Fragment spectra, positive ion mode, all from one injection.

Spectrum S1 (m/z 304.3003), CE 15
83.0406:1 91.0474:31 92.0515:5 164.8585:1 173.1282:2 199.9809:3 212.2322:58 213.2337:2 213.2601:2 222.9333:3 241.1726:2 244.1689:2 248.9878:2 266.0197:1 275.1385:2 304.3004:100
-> Composition C21H38N+; not identified further. A better scan would help confirm this. Elutes at 343 s.

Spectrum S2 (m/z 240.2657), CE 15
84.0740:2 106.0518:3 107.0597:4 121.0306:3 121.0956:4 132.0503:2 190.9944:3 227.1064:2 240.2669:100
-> Composition C16H34N+; not identified further. Possibly formed in the source. Elutes at 339 s.

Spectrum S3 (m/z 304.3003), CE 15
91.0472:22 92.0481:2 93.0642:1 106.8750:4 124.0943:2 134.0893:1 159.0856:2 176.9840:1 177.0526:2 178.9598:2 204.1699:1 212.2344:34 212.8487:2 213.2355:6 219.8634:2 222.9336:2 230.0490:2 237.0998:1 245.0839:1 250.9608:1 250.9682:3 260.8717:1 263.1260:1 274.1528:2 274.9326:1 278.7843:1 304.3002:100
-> Likely Benzododecinium, CCCCCCCCCCCC[N+](C)(C)Cc1ccccc1 or a close isomer (C21H38N, [M]+). Likely class: Benzene and substituted derivatives. A better scan would help confirm this. Estimated probability 0.90. Elutes at 344 s.
Structure candidates for C21H38N [M]+, most likely first: Benzododecinium, CCCCCCCCCCCC[N+](C)(C)Cc1ccccc1 (0.90); something else (0.10)
Peaks: m/z 212.2344 C14H30N+ loss of C7H8; m/z 304.3002 C21H38N+ precursor

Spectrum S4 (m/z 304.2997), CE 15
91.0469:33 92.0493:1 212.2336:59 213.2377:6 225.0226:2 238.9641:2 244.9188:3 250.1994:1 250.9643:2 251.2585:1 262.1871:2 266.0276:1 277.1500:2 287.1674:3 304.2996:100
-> Composition C21H38N+; not identified further. A better scan would help confirm this. Elutes at 339 s.

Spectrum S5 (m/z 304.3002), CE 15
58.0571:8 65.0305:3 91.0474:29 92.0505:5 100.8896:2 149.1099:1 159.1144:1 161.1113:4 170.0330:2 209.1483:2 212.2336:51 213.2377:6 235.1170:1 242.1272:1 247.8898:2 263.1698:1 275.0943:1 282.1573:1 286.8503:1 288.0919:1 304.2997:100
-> Composition C21H38N+; not identified further. A better scan would help confirm this. Elutes at 340 s.

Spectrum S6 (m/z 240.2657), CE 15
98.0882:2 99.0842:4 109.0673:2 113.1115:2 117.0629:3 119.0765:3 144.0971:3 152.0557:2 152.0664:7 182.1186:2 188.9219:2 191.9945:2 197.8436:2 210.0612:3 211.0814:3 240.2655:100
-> Composition C16H34N+; not identified further. Possibly formed in the source. Elutes at 338 s.

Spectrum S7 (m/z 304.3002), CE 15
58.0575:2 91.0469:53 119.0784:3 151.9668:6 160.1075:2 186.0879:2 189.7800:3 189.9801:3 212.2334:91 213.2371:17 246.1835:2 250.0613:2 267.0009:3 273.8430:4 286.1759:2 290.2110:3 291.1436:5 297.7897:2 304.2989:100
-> Composition C21H38N+; not identified further. A better scan would help confirm this. Elutes at 342 s.

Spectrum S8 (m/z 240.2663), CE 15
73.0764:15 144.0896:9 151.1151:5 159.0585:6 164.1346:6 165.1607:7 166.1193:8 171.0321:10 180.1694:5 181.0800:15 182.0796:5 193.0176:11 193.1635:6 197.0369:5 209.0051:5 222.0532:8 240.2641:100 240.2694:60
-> Composition C16H34N+; not identified further. Possibly formed in the source. Elutes at 344 s.

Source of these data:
MS platform: Waters SYNAPT G2-S
